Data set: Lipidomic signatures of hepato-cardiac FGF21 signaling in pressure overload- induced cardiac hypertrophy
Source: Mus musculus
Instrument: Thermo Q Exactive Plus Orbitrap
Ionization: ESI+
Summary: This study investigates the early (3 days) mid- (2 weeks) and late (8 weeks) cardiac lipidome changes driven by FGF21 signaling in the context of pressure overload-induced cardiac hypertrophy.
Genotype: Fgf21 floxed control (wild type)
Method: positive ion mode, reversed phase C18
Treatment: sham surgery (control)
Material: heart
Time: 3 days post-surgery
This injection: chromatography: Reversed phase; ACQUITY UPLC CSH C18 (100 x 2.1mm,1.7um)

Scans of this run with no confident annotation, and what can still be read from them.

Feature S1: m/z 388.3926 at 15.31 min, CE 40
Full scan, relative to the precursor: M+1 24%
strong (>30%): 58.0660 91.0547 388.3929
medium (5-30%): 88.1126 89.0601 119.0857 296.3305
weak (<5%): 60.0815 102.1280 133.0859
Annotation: Likely N-Benzyldimethylstearyl ammonium, CCCCCCCCCCCCCCCCCC[N+](C)(C)Cc1ccccc1 or a close isomer (C27H50N, [M]+). Likely class: Benzene and substituted derivatives. Estimated probability 0.80.
Peaks:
58.0660 C3H8N+
60.0815 C3H10N+
88.1126 C5H14N+
91.0547 C7H7+
102.1280 C6H16N+
119.0857 C9H11+
296.3305 C20H42N+
388.3929 C27H50N+ precursor
Ranked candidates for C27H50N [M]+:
0.80 N-Benzyldimethylstearyl ammonium, CCCCCCCCCCCCCCCCCC[N+](C)(C)Cc1ccccc1
0.12 hexadecyl-dimethyl-(1-phenylpropan-2-yl)azanium, CCCCCCCCCCCCCCCC[N+](C)(C)C(C)Cc1ccccc1
0.08 something else

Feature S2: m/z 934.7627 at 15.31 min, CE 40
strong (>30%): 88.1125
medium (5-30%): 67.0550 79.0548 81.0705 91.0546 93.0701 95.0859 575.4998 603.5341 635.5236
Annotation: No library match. No formula scored well. Fragments with one fitting formula: 95.0859 C7H11+, 93.0701 C7H9+, 91.0546 C7H7+, 88.1125 C5H14N+, 81.0705 C6H9+, 79.0548 C6H7+, 67.0550 C5H7+. The spectrum may be mixed.

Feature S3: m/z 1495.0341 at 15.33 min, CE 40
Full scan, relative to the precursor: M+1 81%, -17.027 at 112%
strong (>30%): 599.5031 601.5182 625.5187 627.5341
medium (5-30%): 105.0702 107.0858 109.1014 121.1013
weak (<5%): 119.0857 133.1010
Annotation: Ion formula probably C83H150NO17P2+. Much of the strong signal is not assigned to this ion.

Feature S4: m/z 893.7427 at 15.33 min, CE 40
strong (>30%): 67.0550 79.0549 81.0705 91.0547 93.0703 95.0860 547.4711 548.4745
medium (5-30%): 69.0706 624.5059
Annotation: Ion formula C57H98NO6+; adduct and structure open. Likely class: Glycerolipids. The selected precursor is its M+1 isotope peak. Estimated probability 0.98.

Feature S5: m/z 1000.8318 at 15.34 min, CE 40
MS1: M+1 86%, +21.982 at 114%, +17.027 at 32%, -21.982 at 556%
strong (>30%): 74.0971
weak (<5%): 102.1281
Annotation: Ion formula probably C65H110NO6+. Likely class: Glycerolipids. Estimated probability 0.81.

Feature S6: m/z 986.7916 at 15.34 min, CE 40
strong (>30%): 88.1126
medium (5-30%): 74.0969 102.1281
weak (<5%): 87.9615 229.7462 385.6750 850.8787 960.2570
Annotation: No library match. No formula scored well. Fragments with one fitting formula: 102.1281 C6H16N+, 88.1126 C5H14N+, 74.0969 C4H12N+. The spectrum may be mixed.

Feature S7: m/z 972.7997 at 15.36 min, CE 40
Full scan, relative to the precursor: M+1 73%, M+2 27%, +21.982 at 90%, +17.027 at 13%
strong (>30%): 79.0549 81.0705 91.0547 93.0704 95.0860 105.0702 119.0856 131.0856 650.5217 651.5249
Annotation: Ion formula probably C61H107NNaO6+. This ion alone may not settle the call. Estimated probability 0.87.
Peaks:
79.0549 C6H7+
81.0705 C6H9+
91.0547 C7H7+
93.0704 C7H9+
95.0860 C7H11+
105.0702 C8H9+
119.0856 C9H11+
131.0856 C10H11+

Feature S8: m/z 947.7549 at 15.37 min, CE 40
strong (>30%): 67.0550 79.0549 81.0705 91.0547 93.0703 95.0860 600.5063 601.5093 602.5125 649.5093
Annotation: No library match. No formula scored well. Fragments with one fitting formula: 95.0860 C7H11+, 93.0703 C7H9+, 91.0547 C7H7+, 81.0705 C6H9+, 79.0549 C6H7+, 67.0550 C5H7+. Often a marker: 91.0547 (benzyl or tropylium); isomers are possible. The spectrum may be mixed.

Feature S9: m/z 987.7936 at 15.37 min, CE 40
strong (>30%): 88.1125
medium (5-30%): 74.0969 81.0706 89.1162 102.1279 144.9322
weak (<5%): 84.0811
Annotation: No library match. No formula scored well. Fragments with one fitting formula: 102.1279 C6H16N+, 88.1125 C5H14N+, 81.0706 C6H9+, 74.0969 C4H12N+. The spectrum may be mixed.

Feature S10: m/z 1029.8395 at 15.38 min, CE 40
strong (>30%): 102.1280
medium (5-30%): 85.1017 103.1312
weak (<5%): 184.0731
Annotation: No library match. No formula scored well. Fragments with one fitting formula: 102.1280 C6H16N+, 85.1017 C6H13+. The spectrum may be mixed.

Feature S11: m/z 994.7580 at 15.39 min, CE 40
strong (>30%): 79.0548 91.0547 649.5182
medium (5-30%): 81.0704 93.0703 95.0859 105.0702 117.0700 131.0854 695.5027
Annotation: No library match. No formula scored well. Fragments with one fitting formula: 131.0854 C10H11+, 117.0700 C9H9+, 105.0702 C8H9+, 95.0859 C7H11+, 93.0703 C7H9+, 91.0547 C7H7+, 81.0704 C6H9+, 79.0548 C6H7+. Often a marker: 91.0547 (benzyl or tropylium); isomers are possible. The spectrum may be mixed.

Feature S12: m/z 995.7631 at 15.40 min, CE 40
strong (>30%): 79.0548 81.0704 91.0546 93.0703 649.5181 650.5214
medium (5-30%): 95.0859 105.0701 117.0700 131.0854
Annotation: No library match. No formula scored well. Fragments with one fitting formula: 131.0854 C10H11+, 117.0700 C9H9+, 105.0701 C8H9+, 95.0859 C7H11+, 93.0703 C7H9+, 91.0546 C7H7+, 81.0704 C6H9+, 79.0548 C6H7+. Often a marker: 91.0546 (benzyl or tropylium); isomers are possible. The spectrum may be mixed.

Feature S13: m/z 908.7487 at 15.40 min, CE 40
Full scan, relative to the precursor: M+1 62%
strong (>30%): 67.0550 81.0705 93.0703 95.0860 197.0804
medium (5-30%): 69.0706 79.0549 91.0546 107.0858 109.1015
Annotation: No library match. No formula scored well. Fragments with one fitting formula: 109.1015 C8H13+, 107.0858 C8H11+, 95.0860 C7H11+, 93.0703 C7H9+, 91.0546 C7H7+, 81.0705 C6H9+, 79.0549 C6H7+, 69.0706 C5H9+, 67.0550 C5H7+. Often a marker: 91.0546 (benzyl or tropylium); isomers are possible.

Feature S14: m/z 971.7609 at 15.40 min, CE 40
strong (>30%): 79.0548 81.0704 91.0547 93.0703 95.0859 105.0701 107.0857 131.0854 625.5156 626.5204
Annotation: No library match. No formula scored well. Fragments with one fitting formula: 131.0854 C10H11+, 107.0857 C8H11+, 105.0701 C8H9+, 95.0859 C7H11+, 93.0703 C7H9+, 91.0547 C7H7+, 81.0704 C6H9+, 79.0548 C6H7+. Often a marker: 91.0547 (benzyl or tropylium); isomers are possible. The spectrum may be mixed.

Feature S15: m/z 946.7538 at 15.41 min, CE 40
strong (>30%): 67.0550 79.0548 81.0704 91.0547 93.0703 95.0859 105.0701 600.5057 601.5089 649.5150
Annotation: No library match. No formula scored well. Fragments with one fitting formula: 105.0701 C8H9+, 95.0859 C7H11+, 93.0703 C7H9+, 91.0547 C7H7+, 81.0704 C6H9+, 79.0548 C6H7+, 67.0550 C5H7+. Often a marker: 91.0547 (benzyl or tropylium); isomers are possible. The spectrum may be mixed.

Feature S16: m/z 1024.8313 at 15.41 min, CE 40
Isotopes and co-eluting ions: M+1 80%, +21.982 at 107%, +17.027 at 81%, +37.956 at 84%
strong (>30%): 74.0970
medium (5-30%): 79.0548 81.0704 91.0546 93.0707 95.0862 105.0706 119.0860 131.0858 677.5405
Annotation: Ion formula probably C67H110NO6+. Estimated probability 0.85.
Peaks:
79.0548 C6H7+
81.0704 C6H9+
91.0546 C7H7+
93.0707 C7H9+
95.0862 C7H11+
105.0706 C8H9+
119.0860 C9H11+
131.0858 C10H11+

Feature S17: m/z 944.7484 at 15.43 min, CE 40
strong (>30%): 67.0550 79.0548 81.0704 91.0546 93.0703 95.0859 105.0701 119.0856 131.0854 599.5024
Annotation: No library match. No formula scored well. Fragments with one fitting formula: 131.0854 C10H11+, 119.0856 C9H11+, 105.0701 C8H9+, 95.0859 C7H11+, 93.0703 C7H9+, 91.0546 C7H7+, 81.0704 C6H9+, 79.0548 C6H7+, 67.0550 C5H7+. Often a marker: 91.0546 (benzyl or tropylium); isomers are possible. The spectrum may be mixed.

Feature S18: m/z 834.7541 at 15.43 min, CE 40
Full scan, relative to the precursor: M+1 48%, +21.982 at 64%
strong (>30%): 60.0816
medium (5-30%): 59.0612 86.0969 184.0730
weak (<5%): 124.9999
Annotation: Ion formula probably C52H100NO6+. This spectrum alone may not be enough to confirm it. Estimated probability 0.80.
Peaks:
184.0730 C9H12O4+•

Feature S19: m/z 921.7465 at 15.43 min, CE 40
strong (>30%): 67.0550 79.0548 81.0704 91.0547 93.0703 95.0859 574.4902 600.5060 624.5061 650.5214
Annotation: Ion formula probably C57H102NaO7+. The spectrum may be mixed.
Peaks:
67.0550 C5H7+
79.0548 C6H7+
81.0704 C6H9+
91.0547 C7H7+
93.0703 C7H9+
95.0859 C7H11+

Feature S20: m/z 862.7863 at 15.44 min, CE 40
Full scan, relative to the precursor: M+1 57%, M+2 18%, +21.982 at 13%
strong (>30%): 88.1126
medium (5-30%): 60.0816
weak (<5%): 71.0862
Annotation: Ion formula probably C54H104NO6+. Estimated probability 0.83.

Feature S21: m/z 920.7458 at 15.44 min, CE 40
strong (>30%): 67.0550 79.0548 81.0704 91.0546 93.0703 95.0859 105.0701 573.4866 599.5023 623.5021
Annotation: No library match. No formula scored well. Fragments with one fitting formula: 105.0701 C8H9+, 95.0859 C7H11+, 93.0703 C7H9+, 91.0546 C7H7+, 81.0704 C6H9+, 79.0548 C6H7+, 67.0550 C5H7+. Often a marker: 91.0546 (benzyl or tropylium); isomers are possible. The spectrum may be mixed.

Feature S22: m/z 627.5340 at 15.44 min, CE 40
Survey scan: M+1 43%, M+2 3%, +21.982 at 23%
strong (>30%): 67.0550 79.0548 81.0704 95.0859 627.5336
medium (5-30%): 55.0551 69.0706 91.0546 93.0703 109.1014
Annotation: Ion C41H71O4+, likely [M+H-H2O]+ of C41H72O5; structure open. Likely class: Glycerolipids. Estimated probability 0.87.
Peaks:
55.0551 C4H7+
67.0550 C5H7+
69.0706 C5H9+
79.0548 C6H7+
81.0704 C6H9+
91.0546 C7H7+
93.0703 C7H9+
95.0859 C7H11+
109.1014 C8H13+
627.5336 C41H71O4+ precursor

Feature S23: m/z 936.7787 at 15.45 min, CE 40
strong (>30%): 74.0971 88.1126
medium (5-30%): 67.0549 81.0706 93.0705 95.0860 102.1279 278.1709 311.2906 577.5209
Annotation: Ion formula probably C60H104NO6+. The selected precursor is its M+2 isotope peak. Estimated probability 0.67. The spectrum may be mixed.

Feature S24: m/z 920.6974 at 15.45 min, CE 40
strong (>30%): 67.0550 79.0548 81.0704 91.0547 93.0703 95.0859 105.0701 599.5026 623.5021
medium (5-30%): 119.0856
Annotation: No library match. No formula scored well. Fragments with one fitting formula: 119.0856 C9H11+, 105.0701 C8H9+, 95.0859 C7H11+, 93.0703 C7H9+, 91.0547 C7H7+, 81.0704 C6H9+, 79.0548 C6H7+, 67.0550 C5H7+. Often a marker: 91.0547 (benzyl or tropylium); isomers are possible. The spectrum may be mixed.

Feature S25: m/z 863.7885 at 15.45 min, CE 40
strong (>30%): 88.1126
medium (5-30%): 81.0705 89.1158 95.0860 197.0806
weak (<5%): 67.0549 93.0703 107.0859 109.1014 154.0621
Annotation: Ion formula probably C54H104NO6+. The selected precursor is its M+1 isotope peak. Estimated probability 0.84. The spectrum may be mixed.

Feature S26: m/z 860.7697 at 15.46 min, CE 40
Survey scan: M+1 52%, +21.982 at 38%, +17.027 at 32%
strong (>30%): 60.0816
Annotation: Ion formula probably C54H102NO6+. A better scan would help confirm this. Estimated probability 0.85.

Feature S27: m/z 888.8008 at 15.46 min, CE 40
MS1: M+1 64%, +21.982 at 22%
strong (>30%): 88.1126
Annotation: Ion formula probably C56H106NO6+. Likely class: Glycerolipids. Estimated probability 0.83.

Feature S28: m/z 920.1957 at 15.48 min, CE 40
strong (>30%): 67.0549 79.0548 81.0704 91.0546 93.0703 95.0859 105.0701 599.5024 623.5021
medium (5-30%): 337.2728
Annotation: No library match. No formula scored well. Fragments with one fitting formula: 105.0701 C8H9+, 95.0859 C7H11+, 93.0703 C7H9+, 91.0546 C7H7+, 81.0704 C6H9+, 79.0548 C6H7+, 67.0549 C5H7+. Often a marker: 91.0546 (benzyl or tropylium); isomers are possible. The spectrum may be mixed.

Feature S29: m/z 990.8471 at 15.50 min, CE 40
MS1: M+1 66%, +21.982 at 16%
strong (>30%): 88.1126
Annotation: Ion formula probably C64H112NO6+. Estimated probability 0.83.

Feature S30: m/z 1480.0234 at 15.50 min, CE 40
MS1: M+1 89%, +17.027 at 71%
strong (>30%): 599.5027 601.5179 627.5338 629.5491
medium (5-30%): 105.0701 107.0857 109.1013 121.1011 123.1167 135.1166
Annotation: Ion formula C83H149O17P2+; adduct and structure open. Much of the strong signal is not assigned to this ion.

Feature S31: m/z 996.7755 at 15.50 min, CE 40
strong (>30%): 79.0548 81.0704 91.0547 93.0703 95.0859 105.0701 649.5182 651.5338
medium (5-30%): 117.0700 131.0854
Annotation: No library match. No formula scored well. Fragments with one fitting formula: 131.0854 C10H11+, 117.0700 C9H9+, 105.0701 C8H9+, 95.0859 C7H11+, 93.0703 C7H9+, 91.0547 C7H7+, 81.0704 C6H9+, 79.0548 C6H7+. Often a marker: 91.0547 (benzyl or tropylium); isomers are possible. The spectrum may be mixed.

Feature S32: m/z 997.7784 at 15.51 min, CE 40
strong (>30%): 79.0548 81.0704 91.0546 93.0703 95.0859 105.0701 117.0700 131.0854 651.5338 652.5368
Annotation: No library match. No formula scored well. Fragments with one fitting formula: 131.0854 C10H11+, 117.0700 C9H9+, 105.0701 C8H9+, 95.0859 C7H11+, 93.0703 C7H9+, 91.0546 C7H7+, 81.0704 C6H9+, 79.0548 C6H7+. Often a marker: 91.0546 (benzyl or tropylium); isomers are possible. The spectrum may be mixed.

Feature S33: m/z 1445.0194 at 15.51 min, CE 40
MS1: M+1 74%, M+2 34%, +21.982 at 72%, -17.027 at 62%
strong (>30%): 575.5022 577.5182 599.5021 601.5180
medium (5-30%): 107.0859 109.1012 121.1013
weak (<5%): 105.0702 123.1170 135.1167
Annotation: Ion formula probably C79H148NO17P2+. Much of the strong signal is not assigned to this ion.

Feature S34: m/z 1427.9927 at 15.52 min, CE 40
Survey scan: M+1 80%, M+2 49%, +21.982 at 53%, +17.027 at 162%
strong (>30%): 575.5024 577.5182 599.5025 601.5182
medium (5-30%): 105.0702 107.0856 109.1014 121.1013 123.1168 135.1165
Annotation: Ion formula C79H145O17P2+; adduct and structure open. Much of the strong signal is not assigned to this ion.
